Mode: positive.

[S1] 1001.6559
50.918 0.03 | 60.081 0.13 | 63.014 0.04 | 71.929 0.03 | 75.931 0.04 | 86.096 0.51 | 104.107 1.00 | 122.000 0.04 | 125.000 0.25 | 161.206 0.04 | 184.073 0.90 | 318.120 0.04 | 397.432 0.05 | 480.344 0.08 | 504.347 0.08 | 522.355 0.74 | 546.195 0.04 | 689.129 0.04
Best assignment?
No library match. Formula: undetermined. Fragments with one fitting formula: 104.107 C5H14NO+, 86.096 C5H12N+, 60.081 C3H10N+. Possible markers: 104.107 (choline). It comes off at 464 s.

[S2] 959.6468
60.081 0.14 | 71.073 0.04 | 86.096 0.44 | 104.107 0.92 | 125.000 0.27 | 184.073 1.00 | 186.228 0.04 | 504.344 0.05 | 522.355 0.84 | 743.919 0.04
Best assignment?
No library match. Formula: undetermined. Fragments with one fitting formula: 104.107 C5H14NO+, 86.096 C5H12N+, 60.081 C3H10N+. Possible markers: 104.107 (choline). It comes off at 465 s.

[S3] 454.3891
60.081 0.12 = C3H10N+ | 81.926 0.03 | 83.086 0.04 | 85.028 1.00 = C4H5O2+ | 96.925 0.03 | 152.106 0.03 | 180.228 0.03 | 194.052 0.04 | 258.879 0.03 | 274.061 0.03 | 278.335 0.03 | 454.389 0.54 = C27H52NO4+ (precursor)
Annotation?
Tentative composition C27H52NO4+. Confidence 0.86. It comes off at 451 s.

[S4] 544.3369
55.054 0.18 = C4H7+ | 57.034 0.11 = C3H5O+ | 57.070 0.11 = C4H9+ | 67.054 0.15 = C5H7+ | 69.070 0.27 = C5H9+ | 71.073 0.08 | 71.086 0.03 | 79.054 0.09 = C6H7+ | 81.070 0.15 = C6H9+ | 83.049 0.02 | 83.085 0.13 = C6H11+ | 85.101 0.03 | 86.096 0.61 = C5H12N+ | 93.070 0.07 = C7H9+ | 95.086 0.13 = C7H11+ | 97.065 0.02 | 97.101 0.12 = C7H13+ | 99.080 0.02 | 104.026 0.03 | 104.107 0.03 | 107.086 0.05 = C8H11+ | 109.101 0.03 | 112.061 0.02 | 121.101 0.04 = C9H13+ | 135.117 0.05 = C10H15+ | 146.982 0.95 = C2H5NaO4P+ | 149.132 0.03 | 163.148 0.03 | 184.073 0.03 | 339.289 0.22 = C21H39O3+ | 361.267 0.03 | 373.912 0.02 | 398.732 0.03 | 485.263 1.00 = C23H43NaO7P+ (loss of C3H9N) | 521.171 0.03 | 544.337 0.91 = C26H52NNaO7P+ (precursor)
What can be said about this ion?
Likely the lipid LPC 18:1 (C26H52NO7P, [M+Na]+). Confidence 0.89. It comes off at 456 s.

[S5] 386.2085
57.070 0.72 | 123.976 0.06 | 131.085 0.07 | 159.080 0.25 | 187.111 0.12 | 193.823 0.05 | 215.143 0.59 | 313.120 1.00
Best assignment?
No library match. Ranked ion formulas (unconfirmed): C19H33NO5P+ (score 0.31, explains 89%). Fragments with one fitting formula: 131.085 C10H11+, 57.070 C4H9+. It comes off at 455 s.

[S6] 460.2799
116.863 0.05 | 123.871 0.04 | 145.998 0.07 = C2H6NNaO3P+ | 176.992 0.18 = C3H7NaO5P+ | 294.691 0.05 | 352.219 0.05 | 376.148 0.06 | 399.227 0.10 = C19H37NaO5P+ (loss of C2H7NO) | 417.237 1.00 = C19H39NaO6P+ (loss of C2H5N) | 460.278 0.26 = C21H44NNaO6P+ (precursor)
What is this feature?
Tentatively the lipid LPE O-16:1 (C21H44NO6P, [M+Na]+). Confidence 0.53. It comes off at 464 s.

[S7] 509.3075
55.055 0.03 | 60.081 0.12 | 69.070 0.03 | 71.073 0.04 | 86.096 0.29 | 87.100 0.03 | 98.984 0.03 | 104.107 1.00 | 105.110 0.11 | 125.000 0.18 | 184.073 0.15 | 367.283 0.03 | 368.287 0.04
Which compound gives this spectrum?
Tentative composition C24H47NO8P+. The selected precursor is its M+1 isotope peak. Confidence 0.58. It comes off at 473 s.

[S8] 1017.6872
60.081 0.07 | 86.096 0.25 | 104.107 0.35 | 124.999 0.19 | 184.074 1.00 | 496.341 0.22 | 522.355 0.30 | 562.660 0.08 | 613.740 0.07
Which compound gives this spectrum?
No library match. Formula: undetermined. Fragments with one fitting formula: 104.107 C5H14NO+, 86.096 C5H12N+, 60.081 C3H10N+. Possible markers: 104.107 (choline). It comes off at 457 s.

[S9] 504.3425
60.081 0.06 = C3H10N+ | 71.073 0.03 | 86.096 0.28 = C5H12N+ | 104.107 1.00 = C5H14NO+ | 146.982 0.07 = C2H5NaO4P+ | 162.893 0.04 | 176.038 0.03 | 394.324 0.04 | 445.268 0.65 = C21H43NaO6P+ (loss of C3H9N) | 504.342 0.47 = C24H52NNaO6P+ (precursor)
What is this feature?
Tentatively the lipid LPC O-16:0 (C24H52NO6P, [M+Na]+). Confidence 0.64. It comes off at 467 s.

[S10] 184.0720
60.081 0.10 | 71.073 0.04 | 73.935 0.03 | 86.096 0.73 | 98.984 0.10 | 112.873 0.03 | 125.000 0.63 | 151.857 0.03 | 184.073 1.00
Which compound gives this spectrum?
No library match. Formula: undetermined. Fragments with one fitting formula: 86.096 C5H12N+, 60.081 C3H10N+. It comes off at 455 s.

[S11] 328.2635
59.895 0.04 | 59.922 0.04 | 73.088 0.04 | 99.044 0.06 | 102.988 0.05 | 159.068 0.16 = C10H9NO+• | 161.812 0.05 | 172.076 0.11 = C11H10NO+ | 328.263 1.00 = C22H34NO+ (precursor)
Identity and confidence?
Tentative composition C22H34NO+. Confidence 0.72. It comes off at 471 s.
Ranked candidates for C22H33NO [M+H]+: 2-dodecyl-1-methylquinolin-4-one, CCCCCCCCCCCCc1cc(=O)c2ccccc2n1C: 0.16 | something else: 0.84

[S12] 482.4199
60.081 0.11 = C3H10N+ | 71.073 0.03 | 85.028 0.09 = C4H5O2+ | 86.096 0.25 = C5H12N+ | 98.984 0.03 | 104.107 1.00 = C5H14NO+ | 125.000 0.15 | 184.073 0.15 = C9H12O4+• | 482.422 0.05 = C29H56NO4+ (precursor)
Identity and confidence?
Composition C29H56NO4+; not identified further. Likely class: Fatty Acyls. A better scan would help confirm this. Confidence 0.93. It comes off at 468 s.

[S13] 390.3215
55.055 0.07 = C4H7+ | 57.034 0.03 | 57.070 0.21 = C4H9+ | 67.054 0.11 = C5H7+ | 69.070 0.13 = C5H9+ | 71.086 0.29 = C5H11+ | 81.070 0.28 = C6H9+ | 83.086 0.13 = C6H11+ | 85.101 0.15 = C6H13+ | 93.070 0.07 = C7H9+ | 95.086 0.33 = C7H11+ | 97.101 0.11 = C7H13+ | 105.070 0.02 | 107.086 0.02 | 109.101 0.12 = C8H13+ | 111.081 0.02 | 111.117 0.03 | 119.086 0.03 | 121.101 0.03 | 123.117 0.06 = C9H15+ | 133.101 0.03 | 137.132 0.04 = C10H17+ | 155.143 0.18 = C10H19O+ | 161.132 0.02 | 175.149 0.02 | 235.242 0.02 | 245.226 0.06 = C18H29+ | 253.253 0.02 | 263.237 0.07 = C18H31O+ | 281.247 0.05 = C18H33O2+ | 299.258 0.14 = C18H35O3+ (loss of C3H9NO2) | 355.284 1.00 = C21H39O4+ (loss of H2O + NH3)
Annotation?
Tentatively the lipid MG 18:1;O (C21H40O5, [M+NH4]+). Confidence 0.69. It comes off at 469 s.

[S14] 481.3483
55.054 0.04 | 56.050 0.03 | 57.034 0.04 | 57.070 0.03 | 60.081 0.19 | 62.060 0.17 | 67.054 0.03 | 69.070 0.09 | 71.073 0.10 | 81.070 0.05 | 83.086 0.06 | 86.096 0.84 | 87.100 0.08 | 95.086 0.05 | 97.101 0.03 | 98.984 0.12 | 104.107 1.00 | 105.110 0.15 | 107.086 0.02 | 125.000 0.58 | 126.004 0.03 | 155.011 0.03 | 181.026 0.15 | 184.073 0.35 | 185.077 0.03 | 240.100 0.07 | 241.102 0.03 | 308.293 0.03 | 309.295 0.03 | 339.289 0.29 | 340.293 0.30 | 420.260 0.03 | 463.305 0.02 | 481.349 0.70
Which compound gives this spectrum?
Ion C24H51NO6P+, likely [M+H]+ of C24H50NO6P; structure open. Likely class: Glycerophospholipids. The selected precursor is its M+1 isotope peak. Confidence 0.82. It comes off at 464 s.

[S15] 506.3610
55.055 0.06 = C4H7+ | 60.081 0.11 = C3H10N+ | 67.054 0.14 = C5H7+ | 69.070 0.09 = C5H9+ | 79.054 0.06 = C6H7+ | 81.070 0.17 = C6H9+ | 86.096 0.39 = C5H12N+ | 95.085 0.12 = C7H11+ | 104.107 1.00 = C5H14NO+ | 105.069 0.05 | 109.101 0.05 = C8H13+ | 125.000 0.21 = C2H6O4P+ | 184.073 0.13 = C5H15NO4P+ | 349.657 0.05 | 365.268 0.58 | 391.751 0.05 | 506.358 0.26 = C26H53NO6P+ (precursor)
Best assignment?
Likely the lipid LPC O-18:2 (C26H52NO6P, [M+H]+). Confidence 0.73. It comes off at 450 s.

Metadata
Sample origin: Homo sapiens
Mass spectrometer: Q Exactive
Run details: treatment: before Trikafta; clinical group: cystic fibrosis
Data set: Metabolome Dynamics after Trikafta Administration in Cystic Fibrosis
